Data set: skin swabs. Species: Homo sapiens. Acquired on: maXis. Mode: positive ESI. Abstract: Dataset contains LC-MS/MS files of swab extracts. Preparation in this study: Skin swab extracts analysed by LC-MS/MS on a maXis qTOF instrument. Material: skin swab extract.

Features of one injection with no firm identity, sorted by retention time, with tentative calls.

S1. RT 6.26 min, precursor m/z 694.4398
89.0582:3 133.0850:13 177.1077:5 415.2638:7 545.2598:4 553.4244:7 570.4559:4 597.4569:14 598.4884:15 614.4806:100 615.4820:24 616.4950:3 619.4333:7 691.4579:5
Best ion formula, uncertain: C31H68NO13S+. This ion alone may not settle the call.

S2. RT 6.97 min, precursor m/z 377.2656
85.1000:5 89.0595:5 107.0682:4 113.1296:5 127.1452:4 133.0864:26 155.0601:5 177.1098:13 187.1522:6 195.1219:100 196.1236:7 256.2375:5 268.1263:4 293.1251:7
The ion is C21H38NaO4+. This ion alone may not settle the call. Some main peaks are unassigned, so the spectrum may be mixed.

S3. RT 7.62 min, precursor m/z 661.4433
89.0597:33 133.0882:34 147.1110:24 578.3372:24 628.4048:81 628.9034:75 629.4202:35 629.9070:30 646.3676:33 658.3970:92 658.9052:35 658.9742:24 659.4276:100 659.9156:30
Losses from the precursor: CH4O to 629.4202. By mass alone: 147.1110 C6H15N2O2+, 89.0597 C4H9O2+. Commonly read as 89.0597 (polyethylene glycol unit), though other structures fit. Formula: undetermined. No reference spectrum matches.

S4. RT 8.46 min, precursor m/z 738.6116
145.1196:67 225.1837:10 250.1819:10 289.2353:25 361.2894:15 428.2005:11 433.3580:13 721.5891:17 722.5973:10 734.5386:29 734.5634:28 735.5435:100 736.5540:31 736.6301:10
Losses from the precursor: NH3 to 721.5891. Formula: undetermined. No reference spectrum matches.

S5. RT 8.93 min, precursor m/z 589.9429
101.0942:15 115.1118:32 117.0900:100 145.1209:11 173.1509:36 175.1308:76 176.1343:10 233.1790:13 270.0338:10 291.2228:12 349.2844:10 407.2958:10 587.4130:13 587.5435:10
Formula: undetermined. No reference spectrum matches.

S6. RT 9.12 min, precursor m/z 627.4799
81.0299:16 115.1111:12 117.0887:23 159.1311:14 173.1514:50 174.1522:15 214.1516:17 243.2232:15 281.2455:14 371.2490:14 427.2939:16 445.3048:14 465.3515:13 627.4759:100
Formula: undetermined. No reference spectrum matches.

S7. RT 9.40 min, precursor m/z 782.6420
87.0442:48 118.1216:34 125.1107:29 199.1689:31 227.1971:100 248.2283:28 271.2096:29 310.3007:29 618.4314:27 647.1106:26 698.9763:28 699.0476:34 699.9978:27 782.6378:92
By mass alone: 118.1216 C6H16NO+, 87.0442 C4H7O2+. Formula: undetermined. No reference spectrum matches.
